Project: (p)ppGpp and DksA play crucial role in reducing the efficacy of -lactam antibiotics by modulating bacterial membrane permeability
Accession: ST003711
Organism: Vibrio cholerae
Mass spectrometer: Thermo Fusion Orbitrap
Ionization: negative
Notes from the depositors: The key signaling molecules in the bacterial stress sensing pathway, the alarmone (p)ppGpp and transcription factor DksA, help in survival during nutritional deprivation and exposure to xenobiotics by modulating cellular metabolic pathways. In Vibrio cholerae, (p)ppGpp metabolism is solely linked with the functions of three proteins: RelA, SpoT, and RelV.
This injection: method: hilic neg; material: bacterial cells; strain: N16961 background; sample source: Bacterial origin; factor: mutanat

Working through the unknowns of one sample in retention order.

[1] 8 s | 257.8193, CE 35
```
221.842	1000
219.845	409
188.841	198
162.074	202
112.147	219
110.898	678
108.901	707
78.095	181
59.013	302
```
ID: Reads as inorganic or metal-containing ion.

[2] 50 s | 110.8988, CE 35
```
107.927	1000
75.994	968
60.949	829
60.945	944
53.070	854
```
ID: Reads as inorganic or metal-containing ion.

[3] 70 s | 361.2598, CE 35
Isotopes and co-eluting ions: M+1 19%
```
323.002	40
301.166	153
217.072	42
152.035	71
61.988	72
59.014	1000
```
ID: Best ion formula, uncertain: C19H37O6-. This scan alone may not settle the call.
Assigned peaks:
m/z 59.014 C2H3O2-

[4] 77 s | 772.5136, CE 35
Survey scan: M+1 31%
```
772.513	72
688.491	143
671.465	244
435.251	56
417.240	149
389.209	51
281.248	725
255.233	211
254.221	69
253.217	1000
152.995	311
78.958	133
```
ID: Likely formula C41H76NO10P ([M-H]-, ion C41H75NO10P-). Likely class: Glycerophospholipids.
Assigned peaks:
m/z 78.958 O3P-
m/z 152.995 C3H6O5P-
m/z 253.217 C16H29O2-
m/z 255.233 C16H31O2-
m/z 281.248 C18H33O2-
m/z 389.209 C19H34O6P-
m/z 417.240 C21H38O6P-
m/z 435.251 C21H40O7P-
m/z 671.465 C37H68O8P-
m/z 688.491 C37H71NO8P-
m/z 772.513 C41H75NO10P- precursor

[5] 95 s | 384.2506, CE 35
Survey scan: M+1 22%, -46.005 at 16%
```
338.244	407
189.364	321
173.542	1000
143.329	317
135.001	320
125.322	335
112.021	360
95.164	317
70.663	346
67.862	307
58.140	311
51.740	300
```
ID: Best ion formula, uncertain: C19H34N3O5-. Much of the strong signal is not assigned to this ion.

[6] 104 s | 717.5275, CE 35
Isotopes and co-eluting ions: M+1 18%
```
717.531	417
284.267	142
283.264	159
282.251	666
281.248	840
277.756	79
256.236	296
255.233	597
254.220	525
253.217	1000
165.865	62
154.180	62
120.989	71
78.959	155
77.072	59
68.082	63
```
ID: Tentatively the lipid PE 34:1 (C39H76NO8P, [M-H]-). The selected precursor is its M+1 isotope peak.

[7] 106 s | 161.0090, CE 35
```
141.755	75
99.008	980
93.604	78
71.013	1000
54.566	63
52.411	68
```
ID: Composition C5H5O6-; not identified further. The spectrum may be mixed.
Assigned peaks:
m/z 71.013 C3H3O2-
m/z 99.008 C4H3O3-

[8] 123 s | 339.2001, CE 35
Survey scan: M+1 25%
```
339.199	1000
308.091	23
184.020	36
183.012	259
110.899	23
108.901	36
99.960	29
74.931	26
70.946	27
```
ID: Tentative formulas, best first: C19H31O3S- (score 0.51, explains 41%). The first would be C19H32O3S as [M-H]-.

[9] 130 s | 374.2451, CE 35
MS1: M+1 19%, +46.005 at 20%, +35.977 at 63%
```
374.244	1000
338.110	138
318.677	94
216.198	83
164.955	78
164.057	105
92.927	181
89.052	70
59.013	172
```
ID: Best ion formula, uncertain: C21H32N3O3-. Another ion of the same compound would help confirm this.

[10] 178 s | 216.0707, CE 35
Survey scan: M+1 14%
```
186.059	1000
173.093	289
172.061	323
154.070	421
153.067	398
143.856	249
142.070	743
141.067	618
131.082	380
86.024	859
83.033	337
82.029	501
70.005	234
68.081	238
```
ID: Likely formula C8H12N2O5 ([M-H]-, ion C8H11N2O5-). Likely class: Carboxylic acids and derivatives. The selected precursor is its M+1 isotope peak.

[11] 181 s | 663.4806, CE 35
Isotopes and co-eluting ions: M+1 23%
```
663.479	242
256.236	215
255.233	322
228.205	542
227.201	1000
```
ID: Lipid PE 30:0 (C35H70NO8P, [M-H]-); chains and positions are not fixed. The selected precursor is its M+1 isotope peak.

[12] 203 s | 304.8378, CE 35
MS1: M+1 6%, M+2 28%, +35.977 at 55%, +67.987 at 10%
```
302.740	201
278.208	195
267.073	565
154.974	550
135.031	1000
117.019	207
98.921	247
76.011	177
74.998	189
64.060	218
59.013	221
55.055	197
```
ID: Not annotated.

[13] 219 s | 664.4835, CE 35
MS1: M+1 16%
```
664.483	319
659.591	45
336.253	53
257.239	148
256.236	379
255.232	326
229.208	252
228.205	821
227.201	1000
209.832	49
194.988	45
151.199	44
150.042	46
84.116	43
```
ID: Likely the lipid PE 30:0 (C35H70NO8P, [M-H]-). The selected precursor is its M+2 isotope peak.

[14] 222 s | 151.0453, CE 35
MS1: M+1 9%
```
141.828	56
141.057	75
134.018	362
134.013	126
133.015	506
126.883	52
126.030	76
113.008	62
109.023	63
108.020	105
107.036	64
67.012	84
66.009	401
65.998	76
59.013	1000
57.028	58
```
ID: Composition C5H4N5O-; not identified further. The selected precursor is its M+1 isotope peak.

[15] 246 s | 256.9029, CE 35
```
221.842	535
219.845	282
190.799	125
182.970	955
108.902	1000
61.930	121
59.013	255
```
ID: Reads as inorganic or metal-containing ion. The spectrum may be mixed.

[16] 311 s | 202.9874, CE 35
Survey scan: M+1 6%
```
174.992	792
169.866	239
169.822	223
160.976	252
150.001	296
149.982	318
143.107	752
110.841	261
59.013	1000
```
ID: Losses from the precursor: CO to 174.992, C2H2O to 160.976.

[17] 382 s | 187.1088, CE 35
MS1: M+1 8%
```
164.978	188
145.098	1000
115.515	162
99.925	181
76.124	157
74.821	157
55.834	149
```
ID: Likely formula C8H16N2O3 ([M-H]-, ion C8H15N2O3-). Likely class: Carboxylic acids and derivatives.
Chance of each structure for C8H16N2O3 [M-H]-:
N-alpha-acetyllysine, CC(=O)NC(CCCCN)C(=O)O (0.26)
not listed (0.74)
Assigned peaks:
m/z 145.098 C6H13N2O2-

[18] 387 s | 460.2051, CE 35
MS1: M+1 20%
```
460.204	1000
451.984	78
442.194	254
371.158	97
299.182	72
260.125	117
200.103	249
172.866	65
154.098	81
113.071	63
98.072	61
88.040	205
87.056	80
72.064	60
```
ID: Likely formula C18H31N5O9 ([M-H]-, ion C18H30N5O9-). Likely class: Carboxylic acids and derivatives. This scan alone may not settle the call.
Chance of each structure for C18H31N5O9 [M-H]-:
Ala-gamma-Glu-meso-Dap-Ala, CC(N)C(=O)NC(CCC(=O)NC(CCCC(N)C(=O)O)C(=O)NC(C)C(=O)O)C(=O)O (0.30)
not listed (0.70)
Assigned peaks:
m/z 87.056 C3H7N2O-
m/z 88.040 C3H6NO2-
m/z 98.072 C4H8N3-
m/z 113.071 C5H9N2O-
m/z 154.098 C7H12N3O-
m/z 200.103 C8H14N3O3-
m/z 260.125 C10H18N3O5-
m/z 442.194 C18H28N5O8-
m/z 460.204 C18H30N5O9- precursor

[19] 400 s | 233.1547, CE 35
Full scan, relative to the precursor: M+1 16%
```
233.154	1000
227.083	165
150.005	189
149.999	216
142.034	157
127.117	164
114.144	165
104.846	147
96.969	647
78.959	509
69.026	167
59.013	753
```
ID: Best ion formula, uncertain: C15H21O2-. Much of the strong signal is not assigned to this ion.

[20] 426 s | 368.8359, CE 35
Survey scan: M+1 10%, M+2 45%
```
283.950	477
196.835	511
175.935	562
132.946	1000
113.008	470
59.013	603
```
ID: Reads as inorganic or metal-containing ion.

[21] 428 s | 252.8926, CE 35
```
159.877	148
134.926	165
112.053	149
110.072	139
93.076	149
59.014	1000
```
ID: Unassigned. The spectrum may be mixed.

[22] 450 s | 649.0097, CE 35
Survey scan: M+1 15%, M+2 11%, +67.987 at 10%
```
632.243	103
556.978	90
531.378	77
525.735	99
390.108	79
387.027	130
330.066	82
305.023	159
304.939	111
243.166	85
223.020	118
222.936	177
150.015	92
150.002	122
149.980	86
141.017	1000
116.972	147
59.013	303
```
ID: Probably not a sample metabolite as such: salt cluster ion, C14H24O18PNa6-.

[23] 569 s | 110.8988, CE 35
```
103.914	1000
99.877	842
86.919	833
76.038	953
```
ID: Reads as inorganic or metal-containing ion. The spectrum may be mixed.

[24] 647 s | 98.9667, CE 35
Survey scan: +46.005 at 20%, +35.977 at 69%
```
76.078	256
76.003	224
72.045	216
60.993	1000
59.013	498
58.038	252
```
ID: Not annotated.

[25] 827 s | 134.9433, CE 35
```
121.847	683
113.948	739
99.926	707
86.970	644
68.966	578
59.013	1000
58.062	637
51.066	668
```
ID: Reads as inorganic or metal-containing ion. The spectrum may be mixed.
